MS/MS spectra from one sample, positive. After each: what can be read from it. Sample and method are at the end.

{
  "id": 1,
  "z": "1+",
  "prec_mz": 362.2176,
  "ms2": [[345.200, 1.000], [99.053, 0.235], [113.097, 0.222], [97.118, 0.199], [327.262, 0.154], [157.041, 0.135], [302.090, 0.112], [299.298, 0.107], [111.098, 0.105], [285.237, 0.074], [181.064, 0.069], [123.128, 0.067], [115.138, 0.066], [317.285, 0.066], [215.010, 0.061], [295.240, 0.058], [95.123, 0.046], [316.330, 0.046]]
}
Ion formula C17H32NO7+; adduct and structure open. This scan alone may not settle the call. Some main peaks are unassigned, so the spectrum may be mixed. Retention 0.3 min.

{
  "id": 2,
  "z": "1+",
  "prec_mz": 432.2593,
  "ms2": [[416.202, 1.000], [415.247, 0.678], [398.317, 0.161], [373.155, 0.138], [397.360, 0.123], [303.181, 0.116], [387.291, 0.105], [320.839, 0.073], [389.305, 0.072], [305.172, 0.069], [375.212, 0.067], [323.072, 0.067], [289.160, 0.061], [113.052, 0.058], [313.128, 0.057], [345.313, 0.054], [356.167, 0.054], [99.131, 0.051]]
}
Ion formula probably C21H38NO8+. This scan alone may not settle the call. Some main peaks are unassigned, so the spectrum may be mixed. Retention 1.7 min.

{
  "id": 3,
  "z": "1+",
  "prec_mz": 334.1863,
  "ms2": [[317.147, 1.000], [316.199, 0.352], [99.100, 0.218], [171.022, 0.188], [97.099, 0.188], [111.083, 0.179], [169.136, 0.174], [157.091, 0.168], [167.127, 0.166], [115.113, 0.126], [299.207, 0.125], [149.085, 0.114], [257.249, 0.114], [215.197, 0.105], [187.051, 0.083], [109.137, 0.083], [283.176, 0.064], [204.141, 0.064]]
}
Ion formula probably C15H28NO7+. This scan alone may not settle the call. Some main peaks are unassigned, so the spectrum may be mixed. Retention 0.8 min.

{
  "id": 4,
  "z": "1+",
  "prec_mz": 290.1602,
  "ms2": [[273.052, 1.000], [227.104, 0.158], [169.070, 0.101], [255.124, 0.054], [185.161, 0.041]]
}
Ion formula C13H24NO6+; adduct and structure open. This scan alone may not settle the call. Some main peaks are unassigned, so the spectrum may be mixed. Retention 0.4 min.

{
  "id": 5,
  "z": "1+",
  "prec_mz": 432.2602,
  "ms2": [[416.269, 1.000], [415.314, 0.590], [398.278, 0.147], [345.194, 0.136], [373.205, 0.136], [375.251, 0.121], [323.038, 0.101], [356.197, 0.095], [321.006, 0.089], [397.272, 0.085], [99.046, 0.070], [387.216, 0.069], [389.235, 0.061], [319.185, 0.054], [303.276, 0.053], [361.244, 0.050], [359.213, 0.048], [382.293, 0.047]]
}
Ion formula probably C22H34N5O4+. This scan alone may not settle the call. Retention 1.1 min.

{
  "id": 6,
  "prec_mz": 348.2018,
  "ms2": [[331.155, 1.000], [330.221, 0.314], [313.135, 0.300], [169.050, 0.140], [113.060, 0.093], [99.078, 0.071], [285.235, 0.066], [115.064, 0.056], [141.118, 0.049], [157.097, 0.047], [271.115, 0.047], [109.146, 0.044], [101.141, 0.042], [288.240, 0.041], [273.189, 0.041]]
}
Ion formula probably C16H30NO7+. This scan alone may not settle the call. Some main peaks are unassigned, so the spectrum may be mixed. Retention 1.7 min.

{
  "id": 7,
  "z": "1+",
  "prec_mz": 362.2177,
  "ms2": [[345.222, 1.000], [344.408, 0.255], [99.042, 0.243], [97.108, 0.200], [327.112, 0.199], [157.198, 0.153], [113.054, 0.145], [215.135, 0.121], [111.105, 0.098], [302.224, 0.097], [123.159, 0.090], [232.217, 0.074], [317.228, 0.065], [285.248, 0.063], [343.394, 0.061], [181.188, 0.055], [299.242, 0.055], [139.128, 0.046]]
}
Ion formula C17H32NO7+; adduct and structure open. This scan alone may not settle the call. Some main peaks are unassigned, so the spectrum may be mixed. Retention 1.8 min.

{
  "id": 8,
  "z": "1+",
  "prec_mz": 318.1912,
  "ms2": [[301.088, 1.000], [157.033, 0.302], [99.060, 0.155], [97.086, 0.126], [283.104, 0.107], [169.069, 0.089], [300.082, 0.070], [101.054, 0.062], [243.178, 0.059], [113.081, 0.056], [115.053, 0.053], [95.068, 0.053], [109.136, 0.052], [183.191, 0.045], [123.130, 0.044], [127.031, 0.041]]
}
Ion formula probably C15H28NO6+. This scan alone may not settle the call. Some main peaks are unassigned, so the spectrum may be mixed. Retention 1.0 min.

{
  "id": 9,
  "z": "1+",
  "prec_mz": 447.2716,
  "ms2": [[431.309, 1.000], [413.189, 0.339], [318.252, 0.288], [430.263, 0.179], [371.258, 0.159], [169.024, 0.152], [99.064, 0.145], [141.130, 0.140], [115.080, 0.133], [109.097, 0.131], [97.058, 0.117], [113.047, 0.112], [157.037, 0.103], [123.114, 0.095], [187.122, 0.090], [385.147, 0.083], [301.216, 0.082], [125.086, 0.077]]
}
Ion formula probably C24H40NaO6+. Some main peaks are unassigned, so the spectrum may be mixed. Retention 0.5 min.

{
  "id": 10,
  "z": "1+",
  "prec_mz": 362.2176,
  "ms2": [[345.191, 1.000, "C17H29O7+ loss of NH3"], [344.057, 0.237], [157.143, 0.161], [99.058, 0.122], [327.214, 0.115], [113.145, 0.106], [97.043, 0.088], [101.121, 0.081], [95.128, 0.079], [111.038, 0.078], [302.074, 0.073], [299.230, 0.059], [123.049, 0.057], [271.007, 0.054], [181.102, 0.050, "C14H13+ loss of C3H19NO7"], [232.156, 0.050], [317.221, 0.050], [115.102, 0.047]]
}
C17H32NO7+; most likely C17H28O7 as [M+NH4]+. No structure assigned. This scan alone may not settle the call. (p = 0.75). Retention 0.7 min.

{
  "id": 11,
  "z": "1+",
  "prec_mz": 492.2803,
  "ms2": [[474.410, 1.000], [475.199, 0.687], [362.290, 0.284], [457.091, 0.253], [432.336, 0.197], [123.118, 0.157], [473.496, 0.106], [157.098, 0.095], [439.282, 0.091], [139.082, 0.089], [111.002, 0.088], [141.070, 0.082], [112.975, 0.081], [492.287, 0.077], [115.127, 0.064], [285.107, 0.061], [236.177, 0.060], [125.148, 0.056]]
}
Ion formula C23H42NO10+; adduct and structure open. This scan alone may not settle the call. Some main peaks are unassigned, so the spectrum may be mixed. Retention 1.7 min.

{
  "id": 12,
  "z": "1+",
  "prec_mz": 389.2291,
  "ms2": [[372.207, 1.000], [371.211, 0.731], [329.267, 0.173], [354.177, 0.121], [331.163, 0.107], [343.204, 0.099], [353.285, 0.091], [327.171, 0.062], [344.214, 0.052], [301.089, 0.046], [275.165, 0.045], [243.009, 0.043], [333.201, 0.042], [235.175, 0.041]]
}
Ion formula probably C21H34NaO5+. This scan alone may not settle the call. Retention 1.5 min.

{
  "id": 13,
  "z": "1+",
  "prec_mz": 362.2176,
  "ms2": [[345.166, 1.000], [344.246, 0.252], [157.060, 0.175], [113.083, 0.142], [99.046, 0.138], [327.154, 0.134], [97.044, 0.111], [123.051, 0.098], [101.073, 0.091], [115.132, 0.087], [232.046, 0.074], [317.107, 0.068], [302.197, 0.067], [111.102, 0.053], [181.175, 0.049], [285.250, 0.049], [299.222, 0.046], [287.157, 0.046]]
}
Ion formula C17H32NO7+; adduct and structure open. This scan alone may not settle the call. Some main peaks are unassigned, so the spectrum may be mixed. Retention 1.0 min.

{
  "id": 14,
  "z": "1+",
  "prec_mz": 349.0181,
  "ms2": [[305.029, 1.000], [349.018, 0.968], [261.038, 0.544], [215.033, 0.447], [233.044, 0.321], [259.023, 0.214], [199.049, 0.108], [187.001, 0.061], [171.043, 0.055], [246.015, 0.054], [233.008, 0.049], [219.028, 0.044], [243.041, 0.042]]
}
Precursor loses CO2 to 305.029. Formula candidates: C9H10N4O9P+ 0.27. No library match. Retention 2.2 min.

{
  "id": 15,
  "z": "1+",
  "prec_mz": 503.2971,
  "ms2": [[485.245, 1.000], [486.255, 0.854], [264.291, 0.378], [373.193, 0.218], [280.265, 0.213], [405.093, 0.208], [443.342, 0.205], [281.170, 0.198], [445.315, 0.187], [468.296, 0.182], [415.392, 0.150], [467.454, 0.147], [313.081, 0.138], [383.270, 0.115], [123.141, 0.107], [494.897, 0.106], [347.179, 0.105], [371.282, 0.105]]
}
Ion formula probably C27H44NaO7+. This scan alone may not settle the call. Retention 1.8 min.

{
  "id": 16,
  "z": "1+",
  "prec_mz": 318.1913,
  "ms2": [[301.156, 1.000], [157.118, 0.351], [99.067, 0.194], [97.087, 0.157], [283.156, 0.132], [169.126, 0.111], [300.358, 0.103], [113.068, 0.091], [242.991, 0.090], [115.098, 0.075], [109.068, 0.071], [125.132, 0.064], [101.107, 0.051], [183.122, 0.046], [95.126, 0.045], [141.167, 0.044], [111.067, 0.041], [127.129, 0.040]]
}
Ion formula C15H28NO6+; adduct and structure open. This scan alone may not settle the call. Some main peaks are unassigned, so the spectrum may be mixed. Retention 1.8 min.

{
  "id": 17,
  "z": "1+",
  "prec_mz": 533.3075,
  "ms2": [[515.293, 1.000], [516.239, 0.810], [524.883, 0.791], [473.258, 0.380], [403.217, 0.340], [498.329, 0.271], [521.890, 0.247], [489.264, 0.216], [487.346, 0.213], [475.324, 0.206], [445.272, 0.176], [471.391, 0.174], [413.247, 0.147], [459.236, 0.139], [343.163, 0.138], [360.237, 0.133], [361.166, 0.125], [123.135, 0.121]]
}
Ion formula probably C28H46NaO8+. This scan alone may not settle the call. Some main peaks are unassigned, so the spectrum may be mixed. Retention 0.4 min.

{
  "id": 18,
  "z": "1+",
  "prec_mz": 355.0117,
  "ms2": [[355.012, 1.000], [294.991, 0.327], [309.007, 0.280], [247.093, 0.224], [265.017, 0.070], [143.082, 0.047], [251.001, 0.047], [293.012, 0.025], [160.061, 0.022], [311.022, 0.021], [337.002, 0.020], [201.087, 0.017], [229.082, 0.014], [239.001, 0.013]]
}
Precursor loses CH2O2 to 309.007, C2H4O2 to 294.991. Fragments with one fitting formula: 143.082 C6H11N2O2+. No formula scored well. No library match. Retention 2.1 min.

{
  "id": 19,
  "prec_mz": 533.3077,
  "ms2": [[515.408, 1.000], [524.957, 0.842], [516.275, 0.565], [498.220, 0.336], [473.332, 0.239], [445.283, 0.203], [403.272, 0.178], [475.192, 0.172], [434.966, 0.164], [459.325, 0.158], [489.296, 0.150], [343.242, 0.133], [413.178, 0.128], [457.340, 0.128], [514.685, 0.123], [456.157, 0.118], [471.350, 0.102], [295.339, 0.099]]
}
Ion formula probably C28H46NaO8+. This scan alone may not settle the call. Some main peaks are unassigned, so the spectrum may be mixed. Retention 1.2 min.

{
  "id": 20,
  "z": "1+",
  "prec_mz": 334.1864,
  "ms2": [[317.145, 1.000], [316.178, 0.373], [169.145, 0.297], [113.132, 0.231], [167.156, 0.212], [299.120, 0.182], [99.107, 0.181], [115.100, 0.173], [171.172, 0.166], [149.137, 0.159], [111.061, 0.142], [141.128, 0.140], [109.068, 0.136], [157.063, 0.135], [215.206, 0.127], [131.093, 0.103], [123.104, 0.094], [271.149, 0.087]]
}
Fragments with one fitting formula: 141.128 C9H17O+, 113.132 C8H17+. No formula scored well. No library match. Retention 1.6 min.

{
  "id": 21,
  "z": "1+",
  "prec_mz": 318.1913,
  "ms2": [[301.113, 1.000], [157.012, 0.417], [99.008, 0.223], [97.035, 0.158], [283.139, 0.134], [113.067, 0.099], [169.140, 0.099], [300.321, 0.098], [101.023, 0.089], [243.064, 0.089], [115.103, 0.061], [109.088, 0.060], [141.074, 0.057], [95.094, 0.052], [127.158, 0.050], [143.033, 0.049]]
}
Ion formula C15H28NO6+; adduct and structure open. This scan alone may not settle the call. Some main peaks are unassigned, so the spectrum may be mixed. Retention 0.3 min.

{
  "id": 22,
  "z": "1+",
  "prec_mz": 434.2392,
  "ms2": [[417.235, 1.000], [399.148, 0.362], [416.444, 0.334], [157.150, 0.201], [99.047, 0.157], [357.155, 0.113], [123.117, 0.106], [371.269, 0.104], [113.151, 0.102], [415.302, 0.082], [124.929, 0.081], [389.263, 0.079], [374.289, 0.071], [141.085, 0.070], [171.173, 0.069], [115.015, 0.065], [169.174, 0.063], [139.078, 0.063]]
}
Ion formula probably C20H36NO9+. Retention 0.6 min.

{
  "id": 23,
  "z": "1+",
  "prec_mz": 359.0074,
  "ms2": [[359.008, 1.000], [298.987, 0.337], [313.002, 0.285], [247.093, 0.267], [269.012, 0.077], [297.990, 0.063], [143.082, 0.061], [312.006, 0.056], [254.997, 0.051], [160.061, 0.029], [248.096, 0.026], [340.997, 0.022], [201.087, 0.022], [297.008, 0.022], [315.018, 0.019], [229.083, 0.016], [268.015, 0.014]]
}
Precursor loses CH2O2 to 313.002, C2H4O2 to 298.987. Fragments with one fitting formula: 143.082 C6H11N2O2+. No formula scored well. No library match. Retention 2.1 min.

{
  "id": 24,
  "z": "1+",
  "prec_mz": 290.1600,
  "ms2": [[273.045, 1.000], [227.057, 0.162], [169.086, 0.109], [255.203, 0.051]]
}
Ion formula C13H24NO6+; adduct and structure open. This scan alone may not settle the call. Some main peaks are unassigned, so the spectrum may be mixed. Retention 2.0 min.

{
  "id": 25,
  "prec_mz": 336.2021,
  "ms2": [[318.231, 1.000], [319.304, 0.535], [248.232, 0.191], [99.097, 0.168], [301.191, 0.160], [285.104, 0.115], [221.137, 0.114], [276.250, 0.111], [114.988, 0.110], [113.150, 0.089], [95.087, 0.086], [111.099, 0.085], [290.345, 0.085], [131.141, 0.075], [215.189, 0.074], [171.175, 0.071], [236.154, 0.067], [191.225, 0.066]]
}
Ion formula probably C15H30NO7+. This ion alone may not settle the call. Some main peaks are unassigned, so the spectrum may be mixed. Retention 1.9 min.

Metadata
Organism or sample type: Homo sapiens
Mass spectrometer: LTQ Velos ETD
Material: blood plasma
Method: LC-MS/MS lipidomics positive mode
Clinical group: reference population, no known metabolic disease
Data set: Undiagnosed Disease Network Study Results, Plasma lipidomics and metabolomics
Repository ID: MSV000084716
